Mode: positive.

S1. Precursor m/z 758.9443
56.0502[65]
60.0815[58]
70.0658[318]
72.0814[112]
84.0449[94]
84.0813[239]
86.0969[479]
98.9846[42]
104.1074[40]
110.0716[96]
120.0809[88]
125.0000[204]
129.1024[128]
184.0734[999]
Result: Low-mass fragments fit 110.0716 C5H8N3+, 86.0969 C5H12N+, 84.0813 C5H10N+, 72.0814 C4H10N+, 70.0658 C4H8N+. Commonly read as 84.0813 (lysine or pipecolate immonium), 70.0658 (proline immonium), though other structures fit. Retention 348 s.

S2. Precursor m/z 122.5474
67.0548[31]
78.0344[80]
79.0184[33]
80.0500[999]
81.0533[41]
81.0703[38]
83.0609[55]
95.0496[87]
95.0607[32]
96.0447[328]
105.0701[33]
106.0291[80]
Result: Unknown. Retention 352 s.

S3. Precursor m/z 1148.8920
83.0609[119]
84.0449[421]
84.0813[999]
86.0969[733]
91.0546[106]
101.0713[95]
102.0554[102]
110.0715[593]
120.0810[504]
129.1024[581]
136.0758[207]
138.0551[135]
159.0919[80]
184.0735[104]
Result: Low-mass fragments fit 120.0810 C8H10N+, 110.0715 C5H8N3+, 86.0969 C5H12N+, 84.0813 C5H10N+, 84.0449 C4H6NO+. Commonly read as 120.0810 (phenylalanine immonium), 110.0715 (histidine immonium), 84.0813 (lysine or pipecolate immonium), though other structures fit. Retention 352 s.

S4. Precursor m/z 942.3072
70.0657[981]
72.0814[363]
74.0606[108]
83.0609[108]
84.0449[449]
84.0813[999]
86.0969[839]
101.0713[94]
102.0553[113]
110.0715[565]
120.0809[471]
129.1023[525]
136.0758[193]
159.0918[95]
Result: Low-mass fragments fit 120.0809 C8H10N+, 110.0715 C5H8N3+, 86.0969 C5H12N+, 84.0813 C5H10N+, 70.0657 C4H8N+. Commonly read as 120.0809 (phenylalanine immonium), 110.0715 (histidine immonium), 84.0813 (lysine or pipecolate immonium), though other structures fit. Retention 354 s.

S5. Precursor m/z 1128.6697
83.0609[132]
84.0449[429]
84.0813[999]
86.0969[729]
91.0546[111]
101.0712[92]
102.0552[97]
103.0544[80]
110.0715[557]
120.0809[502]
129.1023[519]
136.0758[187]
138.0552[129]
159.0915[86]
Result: Low-mass fragments fit 120.0809 C8H10N+, 110.0715 C5H8N3+, 86.0969 C5H12N+, 84.0813 C5H10N+, 84.0449 C4H6NO+. Commonly read as 120.0809 (phenylalanine immonium), 110.0715 (histidine immonium), 84.0813 (lysine or pipecolate immonium), though other structures fit. Retention 354 s.

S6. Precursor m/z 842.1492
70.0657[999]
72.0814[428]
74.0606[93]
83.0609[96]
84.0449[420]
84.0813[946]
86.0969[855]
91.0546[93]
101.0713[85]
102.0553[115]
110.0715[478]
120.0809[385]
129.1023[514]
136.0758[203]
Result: Low-mass fragments fit 110.0715 C5H8N3+, 86.0969 C5H12N+, 84.0813 C5H10N+, 72.0814 C4H10N+, 70.0657 C4H8N+. Commonly read as 110.0715 (histidine immonium), 84.0813 (lysine or pipecolate immonium), 70.0657 (proline immonium), though other structures fit. Retention 355 s.

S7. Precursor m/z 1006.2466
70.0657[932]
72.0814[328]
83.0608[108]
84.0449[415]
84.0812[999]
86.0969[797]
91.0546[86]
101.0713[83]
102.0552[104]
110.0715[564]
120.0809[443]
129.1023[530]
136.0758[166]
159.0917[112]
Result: Low-mass fragments fit 120.0809 C8H10N+, 110.0715 C5H8N3+, 86.0969 C5H12N+, 84.0812 C5H10N+, 70.0657 C4H8N+. Commonly read as 120.0809 (phenylalanine immonium), 110.0715 (histidine immonium), 84.0812 (lysine or pipecolate immonium), though other structures fit. Retention 355 s.

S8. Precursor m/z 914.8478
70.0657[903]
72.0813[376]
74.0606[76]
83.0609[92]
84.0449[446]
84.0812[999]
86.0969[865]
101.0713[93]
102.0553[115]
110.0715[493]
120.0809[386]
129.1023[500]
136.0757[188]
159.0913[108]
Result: Low-mass fragments fit 110.0715 C5H8N3+, 86.0969 C5H12N+, 84.0812 C5H10N+, 84.0449 C4H6NO+, 70.0657 C4H8N+. Commonly read as 110.0715 (histidine immonium), 84.0812 (lysine or pipecolate immonium), 84.0449 (glutamate or glutamine fragment), though other structures fit. Retention 355 s.

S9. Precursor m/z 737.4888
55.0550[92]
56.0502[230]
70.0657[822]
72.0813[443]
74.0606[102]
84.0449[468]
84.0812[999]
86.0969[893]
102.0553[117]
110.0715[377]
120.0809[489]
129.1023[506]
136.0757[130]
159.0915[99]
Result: Low-mass fragments fit 120.0809 C8H10N+, 86.0969 C5H12N+, 84.0812 C5H10N+, 84.0449 C4H6NO+, 70.0657 C4H8N+. Commonly read as 120.0809 (phenylalanine immonium), 84.0812 (lysine or pipecolate immonium), 84.0449 (glutamate or glutamine fragment), though other structures fit. Retention 356 s.

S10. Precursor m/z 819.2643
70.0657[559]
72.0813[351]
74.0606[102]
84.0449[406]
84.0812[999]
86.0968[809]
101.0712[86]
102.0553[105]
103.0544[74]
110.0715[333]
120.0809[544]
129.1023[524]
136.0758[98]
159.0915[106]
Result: Low-mass fragments fit 120.0809 C8H10N+, 86.0968 C5H12N+, 84.0812 C5H10N+, 84.0449 C4H6NO+, 70.0657 C4H8N+. Commonly read as 120.0809 (phenylalanine immonium), 86.0968 (leucine or isoleucine immonium), 84.0812 (lysine or pipecolate immonium), though other structures fit. Retention 357 s.

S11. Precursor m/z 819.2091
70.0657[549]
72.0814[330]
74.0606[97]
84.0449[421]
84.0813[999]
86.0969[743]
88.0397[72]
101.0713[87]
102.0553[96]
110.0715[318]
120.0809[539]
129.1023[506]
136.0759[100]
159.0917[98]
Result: Low-mass fragments fit 120.0809 C8H10N+, 86.0969 C5H12N+, 84.0813 C5H10N+, 84.0449 C4H6NO+, 70.0657 C4H8N+. Commonly read as 120.0809 (phenylalanine immonium), 86.0969 (leucine or isoleucine immonium), 84.0813 (lysine or pipecolate immonium), though other structures fit. Retention 359 s.

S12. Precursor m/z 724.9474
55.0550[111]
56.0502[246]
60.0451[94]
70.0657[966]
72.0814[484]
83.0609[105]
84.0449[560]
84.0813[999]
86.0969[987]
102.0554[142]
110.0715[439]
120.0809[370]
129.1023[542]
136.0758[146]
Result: Low-mass fragments fit 86.0969 C5H12N+, 84.0813 C5H10N+, 84.0449 C4H6NO+, 72.0814 C4H10N+, 70.0657 C4H8N+. Commonly read as 84.0813 (lysine or pipecolate immonium), 84.0449 (glutamate or glutamine fragment), 70.0657 (proline immonium), though other structures fit. Retention 359 s.

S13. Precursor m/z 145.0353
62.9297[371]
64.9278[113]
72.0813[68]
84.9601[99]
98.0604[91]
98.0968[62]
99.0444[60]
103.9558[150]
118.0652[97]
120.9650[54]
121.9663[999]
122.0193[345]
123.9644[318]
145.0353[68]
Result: Unknown. Retention 359 s.

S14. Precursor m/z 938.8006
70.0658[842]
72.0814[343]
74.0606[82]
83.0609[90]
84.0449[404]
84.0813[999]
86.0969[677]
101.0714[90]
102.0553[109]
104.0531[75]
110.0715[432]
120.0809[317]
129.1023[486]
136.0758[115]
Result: Low-mass fragments fit 110.0715 C5H8N3+, 86.0969 C5H12N+, 84.0813 C5H10N+, 84.0449 C4H6NO+, 70.0658 C4H8N+. Commonly read as 110.0715 (histidine immonium), 86.0969 (leucine or isoleucine immonium), 84.0813 (lysine or pipecolate immonium), though other structures fit. Retention 361 s.

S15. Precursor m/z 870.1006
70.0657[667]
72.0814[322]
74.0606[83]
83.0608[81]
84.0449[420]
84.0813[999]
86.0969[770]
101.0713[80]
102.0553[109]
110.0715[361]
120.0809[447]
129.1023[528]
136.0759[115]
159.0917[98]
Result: Low-mass fragments fit 120.0809 C8H10N+, 86.0969 C5H12N+, 84.0813 C5H10N+, 84.0449 C4H6NO+, 70.0657 C4H8N+. Commonly read as 120.0809 (phenylalanine immonium), 86.0969 (leucine or isoleucine immonium), 84.0813 (lysine or pipecolate immonium), though other structures fit. Retention 361 s.

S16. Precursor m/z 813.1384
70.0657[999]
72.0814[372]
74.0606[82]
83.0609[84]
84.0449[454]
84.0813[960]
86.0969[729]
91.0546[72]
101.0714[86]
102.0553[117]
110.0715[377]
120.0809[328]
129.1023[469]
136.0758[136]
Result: Low-mass fragments fit 110.0715 C5H8N3+, 86.0969 C5H12N+, 84.0813 C5H10N+, 84.0449 C4H6NO+, 70.0657 C4H8N+. Commonly read as 110.0715 (histidine immonium), 84.0813 (lysine or pipecolate immonium), 84.0449 (glutamate or glutamine fragment), though other structures fit. Retention 361 s.

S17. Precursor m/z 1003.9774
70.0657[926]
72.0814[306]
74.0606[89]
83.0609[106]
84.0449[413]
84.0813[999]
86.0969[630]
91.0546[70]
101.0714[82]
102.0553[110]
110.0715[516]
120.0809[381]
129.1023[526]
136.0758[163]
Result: Low-mass fragments fit 110.0715 C5H8N3+, 86.0969 C5H12N+, 84.0813 C5H10N+, 84.0449 C4H6NO+, 70.0657 C4H8N+. Commonly read as 110.0715 (histidine immonium), 86.0969 (leucine or isoleucine immonium), 84.0813 (lysine or pipecolate immonium), though other structures fit. Retention 362 s.

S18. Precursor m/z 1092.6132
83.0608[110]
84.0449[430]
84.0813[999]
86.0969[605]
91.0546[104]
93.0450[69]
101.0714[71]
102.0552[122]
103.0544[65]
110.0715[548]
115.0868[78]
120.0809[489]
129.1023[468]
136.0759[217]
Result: Low-mass fragments fit 120.0809 C8H10N+, 110.0715 C5H8N3+, 86.0969 C5H12N+, 84.0813 C5H10N+, 84.0449 C4H6NO+. Commonly read as 120.0809 (phenylalanine immonium), 110.0715 (histidine immonium), 86.0969 (leucine or isoleucine immonium), though other structures fit. Retention 363 s.

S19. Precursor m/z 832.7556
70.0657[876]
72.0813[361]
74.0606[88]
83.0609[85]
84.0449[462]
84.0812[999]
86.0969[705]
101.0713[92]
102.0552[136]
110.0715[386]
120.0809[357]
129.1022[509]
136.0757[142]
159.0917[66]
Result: Low-mass fragments fit 110.0715 C5H8N3+, 86.0969 C5H12N+, 84.0812 C5H10N+, 84.0449 C4H6NO+, 70.0657 C4H8N+. Commonly read as 110.0715 (histidine immonium), 84.0812 (lysine or pipecolate immonium), 84.0449 (glutamate or glutamine fragment), though other structures fit. Retention 364 s.

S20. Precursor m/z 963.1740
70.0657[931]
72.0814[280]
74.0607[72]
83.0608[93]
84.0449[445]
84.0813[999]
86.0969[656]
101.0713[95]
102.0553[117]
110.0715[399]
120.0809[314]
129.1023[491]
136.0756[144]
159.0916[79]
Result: Low-mass fragments fit 110.0715 C5H8N3+, 86.0969 C5H12N+, 84.0813 C5H10N+, 84.0449 C4H6NO+, 70.0657 C4H8N+. Commonly read as 110.0715 (histidine immonium), 86.0969 (leucine or isoleucine immonium), 84.0813 (lysine or pipecolate immonium), though other structures fit. Retention 365 s.

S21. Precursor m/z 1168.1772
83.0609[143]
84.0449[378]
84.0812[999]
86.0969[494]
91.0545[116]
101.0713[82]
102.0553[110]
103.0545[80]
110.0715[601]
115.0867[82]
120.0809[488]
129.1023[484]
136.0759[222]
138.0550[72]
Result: Low-mass fragments fit 120.0809 C8H10N+, 110.0715 C5H8N3+, 86.0969 C5H12N+, 84.0812 C5H10N+, 84.0449 C4H6NO+. Commonly read as 120.0809 (phenylalanine immonium), 110.0715 (histidine immonium), 86.0969 (leucine or isoleucine immonium), though other structures fit. Retention 365 s.

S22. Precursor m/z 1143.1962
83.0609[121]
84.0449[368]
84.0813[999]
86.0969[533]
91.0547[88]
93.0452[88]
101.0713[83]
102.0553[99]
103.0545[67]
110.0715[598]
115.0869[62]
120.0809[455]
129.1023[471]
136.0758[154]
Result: Low-mass fragments fit 120.0809 C8H10N+, 110.0715 C5H8N3+, 86.0969 C5H12N+, 84.0813 C5H10N+, 84.0449 C4H6NO+. Commonly read as 120.0809 (phenylalanine immonium), 110.0715 (histidine immonium), 86.0969 (leucine or isoleucine immonium), though other structures fit. Retention 366 s.

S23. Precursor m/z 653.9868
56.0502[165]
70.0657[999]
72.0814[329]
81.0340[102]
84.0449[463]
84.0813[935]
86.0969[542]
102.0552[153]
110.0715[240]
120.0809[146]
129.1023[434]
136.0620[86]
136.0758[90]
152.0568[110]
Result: Low-mass fragments fit 86.0969 C5H12N+, 84.0813 C5H10N+, 84.0449 C4H6NO+, 72.0814 C4H10N+, 70.0657 C4H8N+. Commonly read as 84.0813 (lysine or pipecolate immonium), 84.0449 (glutamate or glutamine fragment), 70.0657 (proline immonium), though other structures fit. Retention 366 s.

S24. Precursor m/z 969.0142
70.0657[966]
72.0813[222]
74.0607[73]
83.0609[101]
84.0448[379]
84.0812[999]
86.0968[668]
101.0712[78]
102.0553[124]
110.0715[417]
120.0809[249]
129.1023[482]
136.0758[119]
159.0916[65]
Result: Low-mass fragments fit 110.0715 C5H8N3+, 86.0968 C5H12N+, 84.0812 C5H10N+, 84.0448 C4H6NO+, 70.0657 C4H8N+. Commonly read as 110.0715 (histidine immonium), 86.0968 (leucine or isoleucine immonium), 84.0812 (lysine or pipecolate immonium), though other structures fit. Retention 368 s.

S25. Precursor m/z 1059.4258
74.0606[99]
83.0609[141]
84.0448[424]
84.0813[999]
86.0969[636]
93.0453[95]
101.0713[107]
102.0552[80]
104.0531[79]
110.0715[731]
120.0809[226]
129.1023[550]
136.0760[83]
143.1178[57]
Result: Low-mass fragments fit 120.0809 C8H10N+, 110.0715 C5H8N3+, 86.0969 C5H12N+, 84.0813 C5H10N+, 84.0448 C4H6NO+. Commonly read as 120.0809 (phenylalanine immonium), 110.0715 (histidine immonium), 86.0969 (leucine or isoleucine immonium), though other structures fit. Retention 368 s.

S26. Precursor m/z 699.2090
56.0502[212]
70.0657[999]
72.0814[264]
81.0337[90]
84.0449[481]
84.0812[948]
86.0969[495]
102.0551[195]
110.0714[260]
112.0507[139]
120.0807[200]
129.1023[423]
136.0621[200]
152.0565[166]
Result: Low-mass fragments fit 86.0969 C5H12N+, 84.0812 C5H10N+, 84.0449 C4H6NO+, 72.0814 C4H10N+, 70.0657 C4H8N+. Commonly read as 84.0812 (lysine or pipecolate immonium), 84.0449 (glutamate or glutamine fragment), 70.0657 (proline immonium), though other structures fit. Candidate ion formulas, none certain: C27H35N6O16+, score 0.21. Retention 370 s.

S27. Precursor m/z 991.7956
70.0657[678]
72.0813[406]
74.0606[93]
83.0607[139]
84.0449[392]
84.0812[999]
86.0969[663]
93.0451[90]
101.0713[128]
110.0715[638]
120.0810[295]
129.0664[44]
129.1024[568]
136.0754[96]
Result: Low-mass fragments fit 110.0715 C5H8N3+, 86.0969 C5H12N+, 84.0812 C5H10N+, 72.0813 C4H10N+, 70.0657 C4H8N+. Commonly read as 110.0715 (histidine immonium), 86.0969 (leucine or isoleucine immonium), 84.0812 (lysine or pipecolate immonium), though other structures fit. Retention 373 s.

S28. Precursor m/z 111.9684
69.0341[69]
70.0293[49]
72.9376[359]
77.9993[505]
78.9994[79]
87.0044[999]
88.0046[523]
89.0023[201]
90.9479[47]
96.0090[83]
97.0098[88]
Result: Unknown. Retention 376 s.

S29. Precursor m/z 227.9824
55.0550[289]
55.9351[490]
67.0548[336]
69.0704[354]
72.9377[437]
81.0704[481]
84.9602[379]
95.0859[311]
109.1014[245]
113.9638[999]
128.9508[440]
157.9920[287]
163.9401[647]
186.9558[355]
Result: Likely iron adduct ion: FeC6H8N2O4+. Retention 383 s.

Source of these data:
Organism or sample type: Mus musculus
MS platform: Q Exactive
Latitude and longitude as deposited: 35.19 N, 97.44 W
Treatment: vehicle
Material: heart slices
Method: C8 column, positive mode, Q Exactive
Extract: methanol-water (1:1)
Data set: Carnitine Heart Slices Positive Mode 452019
